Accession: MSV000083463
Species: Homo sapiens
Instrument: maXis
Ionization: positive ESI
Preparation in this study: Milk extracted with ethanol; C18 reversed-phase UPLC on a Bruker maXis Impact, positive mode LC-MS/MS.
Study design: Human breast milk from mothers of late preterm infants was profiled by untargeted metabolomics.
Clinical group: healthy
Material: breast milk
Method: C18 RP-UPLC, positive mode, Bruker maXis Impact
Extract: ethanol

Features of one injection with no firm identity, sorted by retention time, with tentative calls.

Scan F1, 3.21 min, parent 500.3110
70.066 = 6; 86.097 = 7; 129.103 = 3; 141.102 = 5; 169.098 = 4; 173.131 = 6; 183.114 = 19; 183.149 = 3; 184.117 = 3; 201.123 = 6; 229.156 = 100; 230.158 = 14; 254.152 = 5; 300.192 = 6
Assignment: By mass alone: 86.097 C5H12N+, 70.066 C4H8N+.

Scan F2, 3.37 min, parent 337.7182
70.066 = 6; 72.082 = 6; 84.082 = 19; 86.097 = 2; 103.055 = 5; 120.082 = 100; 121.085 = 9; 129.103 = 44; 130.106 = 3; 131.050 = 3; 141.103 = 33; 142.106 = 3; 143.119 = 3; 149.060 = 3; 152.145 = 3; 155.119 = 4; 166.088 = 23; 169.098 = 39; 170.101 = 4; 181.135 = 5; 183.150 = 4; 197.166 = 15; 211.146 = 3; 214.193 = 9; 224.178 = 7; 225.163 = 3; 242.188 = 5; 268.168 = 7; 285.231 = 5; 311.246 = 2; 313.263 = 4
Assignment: By mass alone: 120.082 C8H10N+, 103.055 C8H7+, 84.082 C5H10N+, 72.082 C4H10N+. Commonly read as 120.082 (phenylalanine immonium), 84.082 (lysine or pipecolate immonium), though other structures fit.

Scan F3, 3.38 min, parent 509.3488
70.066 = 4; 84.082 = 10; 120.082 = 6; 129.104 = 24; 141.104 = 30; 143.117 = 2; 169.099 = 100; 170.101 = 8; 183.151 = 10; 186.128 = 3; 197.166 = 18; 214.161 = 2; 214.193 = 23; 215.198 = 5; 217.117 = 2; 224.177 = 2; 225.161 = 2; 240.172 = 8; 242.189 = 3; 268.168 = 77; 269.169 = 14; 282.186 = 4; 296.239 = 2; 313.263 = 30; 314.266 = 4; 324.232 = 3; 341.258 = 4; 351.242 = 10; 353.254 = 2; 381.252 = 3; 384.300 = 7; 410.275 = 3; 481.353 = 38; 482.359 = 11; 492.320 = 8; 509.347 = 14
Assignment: Mass differences fit CO to 481.353. By mass alone: 84.082 C5H10N+.

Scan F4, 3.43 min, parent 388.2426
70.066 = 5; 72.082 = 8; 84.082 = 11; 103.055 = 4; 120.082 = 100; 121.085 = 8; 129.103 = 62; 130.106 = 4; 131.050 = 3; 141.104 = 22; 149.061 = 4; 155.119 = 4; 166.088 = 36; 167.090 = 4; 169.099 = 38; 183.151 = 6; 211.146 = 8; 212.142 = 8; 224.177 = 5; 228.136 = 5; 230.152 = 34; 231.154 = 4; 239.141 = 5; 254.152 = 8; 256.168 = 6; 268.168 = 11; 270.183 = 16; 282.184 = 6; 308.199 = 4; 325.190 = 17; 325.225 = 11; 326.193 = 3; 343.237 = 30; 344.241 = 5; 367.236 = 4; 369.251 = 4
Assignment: By mass alone: 120.082 C8H10N+, 84.082 C5H10N+. Commonly read as 120.082 (phenylalanine immonium), though other structures fit.

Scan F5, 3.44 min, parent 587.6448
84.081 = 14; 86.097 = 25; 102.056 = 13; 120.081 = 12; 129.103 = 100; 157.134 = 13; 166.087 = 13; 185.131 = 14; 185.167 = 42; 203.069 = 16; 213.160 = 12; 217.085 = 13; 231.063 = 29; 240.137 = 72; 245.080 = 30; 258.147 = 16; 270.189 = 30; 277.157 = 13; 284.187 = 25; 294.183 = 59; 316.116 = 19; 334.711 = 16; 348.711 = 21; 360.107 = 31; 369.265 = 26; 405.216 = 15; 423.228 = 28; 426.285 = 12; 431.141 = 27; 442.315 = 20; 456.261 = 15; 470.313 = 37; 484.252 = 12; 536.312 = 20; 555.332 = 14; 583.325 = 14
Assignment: By mass alone: 157.134 C8H17N2O+, 120.081 C8H10N+, 102.056 C4H8NO2+, 86.097 C5H12N+, 84.081 C5H10N+. Commonly read as 86.097 (leucine or isoleucine immonium), though other structures fit.

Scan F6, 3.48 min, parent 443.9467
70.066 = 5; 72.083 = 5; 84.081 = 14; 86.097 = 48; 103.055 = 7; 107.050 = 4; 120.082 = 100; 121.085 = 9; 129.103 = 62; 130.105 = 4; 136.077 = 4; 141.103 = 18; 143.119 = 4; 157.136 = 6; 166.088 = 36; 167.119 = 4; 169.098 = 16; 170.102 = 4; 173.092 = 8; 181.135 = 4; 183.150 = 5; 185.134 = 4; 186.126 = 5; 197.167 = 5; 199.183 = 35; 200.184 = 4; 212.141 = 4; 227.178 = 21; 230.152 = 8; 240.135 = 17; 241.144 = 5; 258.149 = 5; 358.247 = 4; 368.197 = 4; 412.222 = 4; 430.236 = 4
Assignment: By mass alone: 173.092 C7H13N2O3+, 120.082 C8H10N+, 86.097 C5H12N+, 84.081 C5H10N+. Commonly read as 120.082 (phenylalanine immonium), 86.097 (leucine or isoleucine immonium), though other structures fit.

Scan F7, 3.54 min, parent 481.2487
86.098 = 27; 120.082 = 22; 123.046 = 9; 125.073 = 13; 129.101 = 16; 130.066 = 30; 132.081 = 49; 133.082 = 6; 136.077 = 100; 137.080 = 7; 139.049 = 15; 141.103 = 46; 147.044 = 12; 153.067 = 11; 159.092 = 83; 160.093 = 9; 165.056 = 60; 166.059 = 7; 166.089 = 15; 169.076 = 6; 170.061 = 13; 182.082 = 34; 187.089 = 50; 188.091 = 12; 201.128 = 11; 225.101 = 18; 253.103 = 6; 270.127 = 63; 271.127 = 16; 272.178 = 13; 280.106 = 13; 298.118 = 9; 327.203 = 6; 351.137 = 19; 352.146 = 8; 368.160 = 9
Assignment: By mass alone: 159.092 C10H11N2+, 141.103 C7H13N2O+, 132.081 C9H10N+, 130.066 C9H8N+. Commonly read as 159.092 (tryptophan immonium), 130.066 (indole methylene), though other structures fit.

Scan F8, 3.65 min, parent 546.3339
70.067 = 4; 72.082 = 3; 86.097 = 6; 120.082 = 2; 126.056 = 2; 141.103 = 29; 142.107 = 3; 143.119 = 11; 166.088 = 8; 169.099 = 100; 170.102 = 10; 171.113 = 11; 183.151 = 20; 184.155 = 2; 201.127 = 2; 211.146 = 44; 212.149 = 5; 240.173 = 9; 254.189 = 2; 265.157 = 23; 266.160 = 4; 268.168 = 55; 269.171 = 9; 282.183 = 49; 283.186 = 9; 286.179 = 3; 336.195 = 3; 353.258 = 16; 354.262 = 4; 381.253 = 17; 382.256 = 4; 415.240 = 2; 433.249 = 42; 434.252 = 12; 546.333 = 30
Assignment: By mass alone: 143.119 C7H15N2O+, 86.097 C5H12N+.

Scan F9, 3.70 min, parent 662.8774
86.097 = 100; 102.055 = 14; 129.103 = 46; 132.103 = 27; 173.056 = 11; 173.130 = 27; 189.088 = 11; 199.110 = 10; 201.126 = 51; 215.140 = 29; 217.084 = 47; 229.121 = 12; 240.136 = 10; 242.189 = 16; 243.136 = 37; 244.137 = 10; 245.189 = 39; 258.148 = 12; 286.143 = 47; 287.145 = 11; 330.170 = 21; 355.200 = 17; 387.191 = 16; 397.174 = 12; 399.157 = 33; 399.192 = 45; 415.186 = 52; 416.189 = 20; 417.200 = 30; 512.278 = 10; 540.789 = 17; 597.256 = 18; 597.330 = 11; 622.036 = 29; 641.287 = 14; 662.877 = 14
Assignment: By mass alone: 132.103 C6H14NO2+, 102.055 C4H8NO2+, 86.097 C5H12N+. Commonly read as 86.097 (leucine or isoleucine immonium), though other structures fit.

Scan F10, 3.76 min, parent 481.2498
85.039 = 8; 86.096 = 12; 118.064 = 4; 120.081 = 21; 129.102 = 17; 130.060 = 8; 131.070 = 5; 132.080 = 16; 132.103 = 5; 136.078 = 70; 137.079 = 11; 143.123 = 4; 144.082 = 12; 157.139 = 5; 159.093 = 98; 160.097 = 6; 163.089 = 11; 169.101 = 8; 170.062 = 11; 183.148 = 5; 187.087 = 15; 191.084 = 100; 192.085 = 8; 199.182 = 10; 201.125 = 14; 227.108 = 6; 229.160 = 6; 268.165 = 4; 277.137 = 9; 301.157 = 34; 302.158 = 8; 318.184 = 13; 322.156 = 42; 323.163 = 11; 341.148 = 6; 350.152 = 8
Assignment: By mass alone: 169.101 C13H13+, 132.080 C9H10N+, 120.081 C8H10N+, 86.096 C5H12N+, 85.039 C3H5N2O+. Commonly read as 120.081 (phenylalanine immonium), though other structures fit.

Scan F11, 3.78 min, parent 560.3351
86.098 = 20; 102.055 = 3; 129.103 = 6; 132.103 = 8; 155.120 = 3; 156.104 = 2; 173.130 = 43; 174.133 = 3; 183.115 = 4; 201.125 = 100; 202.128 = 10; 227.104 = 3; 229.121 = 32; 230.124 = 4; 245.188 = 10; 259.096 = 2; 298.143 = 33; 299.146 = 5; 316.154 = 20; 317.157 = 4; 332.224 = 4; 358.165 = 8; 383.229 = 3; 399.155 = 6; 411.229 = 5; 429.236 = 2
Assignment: By mass alone: 132.103 C6H14NO2+.

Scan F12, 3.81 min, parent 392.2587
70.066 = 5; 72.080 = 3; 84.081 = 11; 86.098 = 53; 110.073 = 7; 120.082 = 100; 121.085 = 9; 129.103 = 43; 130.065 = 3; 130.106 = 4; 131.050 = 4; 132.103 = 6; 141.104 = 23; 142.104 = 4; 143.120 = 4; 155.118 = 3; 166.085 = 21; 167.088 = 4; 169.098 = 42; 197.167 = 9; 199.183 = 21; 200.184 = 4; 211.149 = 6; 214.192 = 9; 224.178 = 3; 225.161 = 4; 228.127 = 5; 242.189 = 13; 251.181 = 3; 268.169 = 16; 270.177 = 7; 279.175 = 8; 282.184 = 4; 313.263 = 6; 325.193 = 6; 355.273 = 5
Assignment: By mass alone: 84.081 C5H10N+.

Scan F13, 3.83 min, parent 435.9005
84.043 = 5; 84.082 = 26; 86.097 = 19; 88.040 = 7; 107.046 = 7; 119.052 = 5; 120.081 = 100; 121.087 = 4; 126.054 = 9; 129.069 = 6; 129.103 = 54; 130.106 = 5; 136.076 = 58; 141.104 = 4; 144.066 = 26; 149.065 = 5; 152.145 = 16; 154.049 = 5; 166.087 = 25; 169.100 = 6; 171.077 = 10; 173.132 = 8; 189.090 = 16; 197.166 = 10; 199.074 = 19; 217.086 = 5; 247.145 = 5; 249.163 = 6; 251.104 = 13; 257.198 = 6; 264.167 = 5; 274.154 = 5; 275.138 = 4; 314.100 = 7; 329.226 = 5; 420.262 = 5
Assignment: By mass alone: 173.132 C13H17+, 144.066 C6H10NO3+, 136.076 C8H10NO+, 120.081 C8H10N+, 86.097 C5H12N+. Commonly read as 136.076 (tyrosine immonium), 120.081 (phenylalanine immonium), 86.097 (leucine or isoleucine immonium), though other structures fit.

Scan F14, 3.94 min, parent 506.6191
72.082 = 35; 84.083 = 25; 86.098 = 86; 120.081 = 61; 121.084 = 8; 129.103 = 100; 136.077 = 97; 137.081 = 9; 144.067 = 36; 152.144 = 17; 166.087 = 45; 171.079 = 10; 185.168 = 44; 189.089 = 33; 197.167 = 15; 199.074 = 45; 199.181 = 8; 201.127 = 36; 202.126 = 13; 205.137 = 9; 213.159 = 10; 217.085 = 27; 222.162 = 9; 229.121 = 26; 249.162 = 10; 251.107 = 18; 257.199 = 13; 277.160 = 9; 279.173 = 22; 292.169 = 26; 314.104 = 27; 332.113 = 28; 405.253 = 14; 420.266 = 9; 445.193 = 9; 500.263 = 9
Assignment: By mass alone: 152.144 C10H18N+, 120.081 C8H10N+. Commonly read as 120.081 (phenylalanine immonium), though other structures fit.

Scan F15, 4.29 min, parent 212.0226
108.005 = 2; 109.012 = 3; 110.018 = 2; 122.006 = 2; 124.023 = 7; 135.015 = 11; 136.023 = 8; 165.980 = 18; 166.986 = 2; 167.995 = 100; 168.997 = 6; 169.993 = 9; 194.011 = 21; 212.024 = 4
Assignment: Mass differences fit H2O to 194.011, C2H6O to 165.980. Formula candidates: C5H10NO6S+ (58% of fragment height); C8H7ClN3O2+ (45% of fragment height). Assuming C5H10NO6S+: fragment formulas: 194.011 C5H8NO5S+, 167.995 C3H6NO5S+, 165.980 C3H4NO5S+.
